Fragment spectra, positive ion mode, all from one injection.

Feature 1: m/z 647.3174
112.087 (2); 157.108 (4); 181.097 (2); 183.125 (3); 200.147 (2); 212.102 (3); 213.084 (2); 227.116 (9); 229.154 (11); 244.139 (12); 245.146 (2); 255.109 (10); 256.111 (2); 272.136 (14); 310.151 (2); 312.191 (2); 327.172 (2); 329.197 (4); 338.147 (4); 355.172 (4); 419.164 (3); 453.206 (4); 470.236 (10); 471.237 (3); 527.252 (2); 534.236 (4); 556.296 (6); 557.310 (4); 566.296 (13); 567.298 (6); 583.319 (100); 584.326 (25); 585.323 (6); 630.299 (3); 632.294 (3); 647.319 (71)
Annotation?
Tentative composition C26H47N8O9S+. Observed at 3.4 min.
Annotated peaks: 255.109 C10H15N4O4+; 470.236 C19H32N7O7+; 583.319 C25H43N8O8+; 584.326 C25H44N8O8+•; 647.319 precursor

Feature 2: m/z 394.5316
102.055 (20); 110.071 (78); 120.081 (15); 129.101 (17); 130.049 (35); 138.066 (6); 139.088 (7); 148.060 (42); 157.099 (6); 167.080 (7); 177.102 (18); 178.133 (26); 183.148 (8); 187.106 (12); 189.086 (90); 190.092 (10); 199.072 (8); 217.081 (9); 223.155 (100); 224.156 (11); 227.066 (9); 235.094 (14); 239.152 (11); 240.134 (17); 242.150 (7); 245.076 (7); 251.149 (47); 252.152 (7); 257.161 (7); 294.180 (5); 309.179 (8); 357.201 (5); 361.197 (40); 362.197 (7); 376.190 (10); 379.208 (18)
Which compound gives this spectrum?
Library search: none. No confident formula. Small ions: 138.066 C6H8N3O+, 120.081 C8H10N+, 110.071 C5H8N3+, 102.055 C4H8NO2+. Observed at 3.5 min.

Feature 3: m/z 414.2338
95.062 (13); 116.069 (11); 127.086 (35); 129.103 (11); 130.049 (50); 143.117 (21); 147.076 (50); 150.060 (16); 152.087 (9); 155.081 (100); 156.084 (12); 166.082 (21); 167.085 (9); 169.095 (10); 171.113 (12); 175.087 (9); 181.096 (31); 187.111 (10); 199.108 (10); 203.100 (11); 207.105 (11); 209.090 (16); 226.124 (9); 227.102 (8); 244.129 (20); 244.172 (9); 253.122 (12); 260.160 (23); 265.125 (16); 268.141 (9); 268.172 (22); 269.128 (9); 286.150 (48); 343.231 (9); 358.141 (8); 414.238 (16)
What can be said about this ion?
Tentative composition C18H32N5O6+. Observed at 3.1 min.
Candidates for C18H31N5O6 [M+H]+, with the chance of each: CC(C)CC(NC(=O)CNC(=O)C1CCCN1)C(=O)NC(CCC(N)=O)C(=O)O 0.15; CCC(C)C(NC(=O)CNC(=O)C1CCCN1)C(=O)NC(CCC(N)=O)C(=O)O (in silico) 0.03; something else 0.82
Annotated peaks: 127.086 C6H11N2O+; 129.103 C6H13N2O+; 143.117 C7H15N2O+; 147.076 C5H11N2O3+; 155.081 C7H11N2O2+; 166.082 C4H12N3O4+; 171.113 C8H15N2O2+; 175.087 C10H11N2O+; 181.096 C7H11N5O+•; 187.111 C11H13N3+•; 199.108 C9H15N2O3+; 207.105 C15H13N+•; 227.102 C10H15N2O4+; 244.129 C10H18N3O4+; 260.160 C11H22N3O4+; 268.141 C11H18N5O3+; 269.128 C16H17N2O2+; 286.150 C11H20N5O4+; 414.238 precursor

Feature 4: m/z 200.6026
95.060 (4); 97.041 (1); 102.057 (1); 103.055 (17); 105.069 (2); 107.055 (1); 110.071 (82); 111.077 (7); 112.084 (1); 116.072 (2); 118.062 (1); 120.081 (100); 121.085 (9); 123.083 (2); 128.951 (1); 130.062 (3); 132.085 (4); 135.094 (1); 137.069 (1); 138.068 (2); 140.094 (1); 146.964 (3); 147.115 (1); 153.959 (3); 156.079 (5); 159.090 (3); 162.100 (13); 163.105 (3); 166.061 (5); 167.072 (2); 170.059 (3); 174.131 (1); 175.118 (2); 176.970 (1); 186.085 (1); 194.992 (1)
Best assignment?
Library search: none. No confident formula. Observed at 3.4 min.

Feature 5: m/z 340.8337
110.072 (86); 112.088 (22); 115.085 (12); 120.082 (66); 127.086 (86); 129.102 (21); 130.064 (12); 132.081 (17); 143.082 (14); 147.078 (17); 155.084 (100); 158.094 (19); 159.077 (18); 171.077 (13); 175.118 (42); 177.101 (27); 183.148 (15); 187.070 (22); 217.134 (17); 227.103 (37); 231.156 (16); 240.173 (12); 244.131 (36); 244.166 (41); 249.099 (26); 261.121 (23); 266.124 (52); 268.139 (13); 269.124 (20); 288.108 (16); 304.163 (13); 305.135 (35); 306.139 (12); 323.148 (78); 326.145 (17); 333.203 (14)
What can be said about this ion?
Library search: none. No confident formula. Small ions: 132.081 C9H10N+, 110.072 C5H8N3+. Observed at 3.4 min.

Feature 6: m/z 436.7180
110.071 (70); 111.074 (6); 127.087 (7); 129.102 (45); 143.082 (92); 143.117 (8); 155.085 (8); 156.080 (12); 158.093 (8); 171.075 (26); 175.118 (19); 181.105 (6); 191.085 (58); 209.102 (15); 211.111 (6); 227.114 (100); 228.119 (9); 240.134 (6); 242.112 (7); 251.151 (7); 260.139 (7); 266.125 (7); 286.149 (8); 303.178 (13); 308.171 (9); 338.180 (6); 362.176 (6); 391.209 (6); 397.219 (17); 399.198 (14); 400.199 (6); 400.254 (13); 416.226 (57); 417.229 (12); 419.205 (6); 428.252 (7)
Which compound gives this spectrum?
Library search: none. No confident formula. Small ions: 143.082 C6H11N2O2+, 129.102 C6H13N2O+, 127.087 C6H11N2O+, 110.071 C5H8N3+. Observed at 3.4 min.

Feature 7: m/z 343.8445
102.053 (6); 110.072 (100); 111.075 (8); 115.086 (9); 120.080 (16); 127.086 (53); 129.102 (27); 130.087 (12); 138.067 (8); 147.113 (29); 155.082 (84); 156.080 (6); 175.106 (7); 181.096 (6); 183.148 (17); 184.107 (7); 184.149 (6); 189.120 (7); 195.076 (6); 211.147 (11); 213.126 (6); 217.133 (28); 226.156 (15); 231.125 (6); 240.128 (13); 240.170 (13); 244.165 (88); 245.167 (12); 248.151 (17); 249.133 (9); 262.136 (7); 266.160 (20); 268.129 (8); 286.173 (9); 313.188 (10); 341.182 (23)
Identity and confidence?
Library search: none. No confident formula. Small ions: 130.087 C6H12NO2+, 120.080 C8H10N+, 115.086 C5H11N2O+, 110.072 C5H8N3+. Observed at 3.4 min.

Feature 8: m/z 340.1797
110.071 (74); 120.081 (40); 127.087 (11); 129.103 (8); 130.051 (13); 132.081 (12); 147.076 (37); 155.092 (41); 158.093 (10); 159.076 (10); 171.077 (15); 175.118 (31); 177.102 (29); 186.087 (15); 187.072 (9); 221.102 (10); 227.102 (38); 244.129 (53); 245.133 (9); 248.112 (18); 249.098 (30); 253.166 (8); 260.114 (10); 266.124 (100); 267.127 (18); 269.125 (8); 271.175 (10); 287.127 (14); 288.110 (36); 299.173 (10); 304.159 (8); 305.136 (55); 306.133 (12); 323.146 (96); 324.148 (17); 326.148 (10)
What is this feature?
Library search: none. No confident formula. Small ions: 158.093 C6H12N3O2+, 132.081 C9H10N+, 129.103 C6H13N2O+, 127.087 C6H11N2O+, 120.081 C8H10N+, 110.071 C5H8N3+. Observed at 3.4 min.

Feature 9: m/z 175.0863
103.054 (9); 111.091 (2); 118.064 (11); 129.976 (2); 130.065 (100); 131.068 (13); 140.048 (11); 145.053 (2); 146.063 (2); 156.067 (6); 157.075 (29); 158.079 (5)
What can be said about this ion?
Ion C10H11N2O+, likely [M+H]+ of C10H10N2O; structure open. This scan alone may not settle the call. Observed at 3.4 min.
Candidates for C10H10N2O [M+H]+, with the chance of each: 2-amino-1-(1H-indol-3-yl)ethanone, NCC(=O)c1c[nH]c2ccccc12 0.31; something else 0.69
Annotated peaks: 103.054 C8H7+; 130.065 C9H8N+

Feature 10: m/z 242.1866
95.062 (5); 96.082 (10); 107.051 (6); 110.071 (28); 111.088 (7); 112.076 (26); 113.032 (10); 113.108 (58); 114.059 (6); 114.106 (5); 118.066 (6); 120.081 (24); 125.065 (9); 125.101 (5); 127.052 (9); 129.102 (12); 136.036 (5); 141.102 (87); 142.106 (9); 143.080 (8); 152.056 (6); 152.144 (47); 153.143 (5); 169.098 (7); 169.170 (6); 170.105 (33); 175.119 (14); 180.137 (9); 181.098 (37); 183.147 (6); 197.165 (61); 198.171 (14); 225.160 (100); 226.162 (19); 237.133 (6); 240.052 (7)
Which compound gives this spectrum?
Ion C12H24N3O2+, likely [M+H]+ of C12H23N3O2; structure open. Observed at 3.1 min.
Candidates for C12H23N3O2 [M+H]+, with the chance of each: 3-(4-aminobutyl)-6-(2-methylpropyl)piperazine-2,5-dione, CC(C)CC1NC(=O)C(CCCCN)NC1=O 0.25; 3-(4-aminobutyl)-6-[(2S)-butan-2-yl]piperazine-2,5-dione, CCC(C)C1NC(=O)C(CCCCN)NC1=O (in silico) 0.06; something else 0.69
Annotated peaks: 96.082 C6H10N+; 110.071 C5H8N3+; 112.076 C6H10NO+; 113.108 C6H13N2+; 118.066 C8H8N+; 120.081 C8H10N+; 129.102 C6H13N2O+; 141.102 C7H13N2O+; 152.144 C10H18N+; 169.098 C8H13N2O2+; 169.170 C10H21N2+; 197.165 C11H21N2O+; 225.160 C12H21N2O2+

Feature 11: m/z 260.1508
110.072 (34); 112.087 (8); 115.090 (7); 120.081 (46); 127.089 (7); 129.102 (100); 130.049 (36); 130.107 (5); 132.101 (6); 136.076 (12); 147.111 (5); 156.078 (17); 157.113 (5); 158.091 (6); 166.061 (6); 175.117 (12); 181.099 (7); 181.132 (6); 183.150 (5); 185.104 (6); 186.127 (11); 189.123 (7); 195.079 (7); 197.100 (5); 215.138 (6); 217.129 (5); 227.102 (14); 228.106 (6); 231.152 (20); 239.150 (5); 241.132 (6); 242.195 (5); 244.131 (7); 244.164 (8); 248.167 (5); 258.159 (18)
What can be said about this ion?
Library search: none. No confident formula. Small ions: 112.087 C5H10N3+, 110.072 C5H8N3+. Observed at 3.5 min.

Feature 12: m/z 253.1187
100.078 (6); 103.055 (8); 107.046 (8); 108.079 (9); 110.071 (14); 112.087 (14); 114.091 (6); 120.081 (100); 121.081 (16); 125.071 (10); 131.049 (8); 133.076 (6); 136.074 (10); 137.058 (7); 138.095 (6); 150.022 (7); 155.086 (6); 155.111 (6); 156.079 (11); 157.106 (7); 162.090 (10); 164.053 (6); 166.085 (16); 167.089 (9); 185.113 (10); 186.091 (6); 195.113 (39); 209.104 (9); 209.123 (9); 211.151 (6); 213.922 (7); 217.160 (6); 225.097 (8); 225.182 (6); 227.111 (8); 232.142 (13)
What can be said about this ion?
Ion C12H17N2O4+, likely [M+H]+ of C12H16N2O4; structure open. This scan alone may not settle the call. Observed at 3.3 min.
Annotated peaks: 103.055 C8H7+; 114.091 C6H12NO+; 120.081 C8H10N+; 125.071 C6H9N2O+; 131.049 C9H7O+; 133.076 C8H9N2+; 195.113 C10H15N2O2+

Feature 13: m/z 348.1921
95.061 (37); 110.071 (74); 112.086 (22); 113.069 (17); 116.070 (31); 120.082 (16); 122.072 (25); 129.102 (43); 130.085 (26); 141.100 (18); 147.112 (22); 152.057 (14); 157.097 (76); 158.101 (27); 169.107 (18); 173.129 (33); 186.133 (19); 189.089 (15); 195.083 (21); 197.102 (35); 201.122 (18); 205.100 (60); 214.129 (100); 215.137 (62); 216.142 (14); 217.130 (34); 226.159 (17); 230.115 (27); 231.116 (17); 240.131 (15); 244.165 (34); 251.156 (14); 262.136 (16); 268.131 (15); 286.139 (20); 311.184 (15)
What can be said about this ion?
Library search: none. No confident formula. Small ions: 173.129 C8H17N2O2+, 157.097 C7H13N2O2+, 147.112 C6H15N2O2+, 120.082 C8H10N+, 116.070 C5H10NO2+, 112.086 C5H10N3+, 110.071 C5H8N3+. Observed at 3.3 min.

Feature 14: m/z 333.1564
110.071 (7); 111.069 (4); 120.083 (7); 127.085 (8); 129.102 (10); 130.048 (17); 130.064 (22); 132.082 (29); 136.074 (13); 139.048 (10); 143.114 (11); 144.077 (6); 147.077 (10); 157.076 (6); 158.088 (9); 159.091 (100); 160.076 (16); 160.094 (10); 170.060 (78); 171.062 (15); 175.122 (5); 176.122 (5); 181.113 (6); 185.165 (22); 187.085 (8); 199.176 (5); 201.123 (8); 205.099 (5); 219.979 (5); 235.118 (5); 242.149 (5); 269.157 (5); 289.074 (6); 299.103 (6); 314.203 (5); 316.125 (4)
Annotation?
Tentative composition C16H21N4O4+. This scan alone may not settle the call. Observed at 3.1 min.
Candidates for C16H20N4O4 [M+H]+, with the chance of each: tryptophylglutamine, NC(=O)CCC(NC(=O)C(N)Cc1c[nH]c2ccccc12)C(=O)O 0.19; something else 0.81
Annotated peaks: 110.071 C5H8N3+; 129.102 C6H13N2O+; 130.064 C9H8N+; 132.082 C9H10N+; 144.077 C5H10N3O2+; 157.076 C10H9N2+; 160.076 C10H10NO+; 170.060 C11H8NO+; 175.122 C11H15N2+; 201.123 C9H17N2O3+; 235.118 C11H15N4O2+

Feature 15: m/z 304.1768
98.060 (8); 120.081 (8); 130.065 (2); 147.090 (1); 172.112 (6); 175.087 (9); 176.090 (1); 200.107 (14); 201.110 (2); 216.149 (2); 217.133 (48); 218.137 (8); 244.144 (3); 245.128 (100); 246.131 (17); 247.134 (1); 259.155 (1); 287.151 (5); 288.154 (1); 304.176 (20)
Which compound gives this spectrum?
[M+H]+ of C15H21N5O2; probably N=C(N)NCCCC1NC(=O)C(Cc2ccccc2)NC1=O or a near isomer. Class: Carboxylic acids and derivatives. Observed at 3.4 min.
Candidates for C15H21N5O2 [M+H]+, with the chance of each: N=C(N)NCCCC1NC(=O)C(Cc2ccccc2)NC1=O 0.75; something else 0.25
Annotated peaks: 98.060 C5H8NO+; 120.081 C8H10N+; 172.112 C12H14N+; 175.087 C10H11N2O+; 200.107 C13H14NO+; 217.133 C13H17N2O+; 245.128 C14H17N2O2+; 287.151 C15H19N4O2+; 304.176 precursor

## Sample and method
Organism: Cutibacterium acnes
Acquired on: maXis
Treatment: monoculture
Material: culture XAD16 extract
Strain: KPA171202
Setting: anaerobic
Extract: methanol-water (4:1)
Method: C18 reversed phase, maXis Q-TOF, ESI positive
Medium: BHI with XAD16
Study: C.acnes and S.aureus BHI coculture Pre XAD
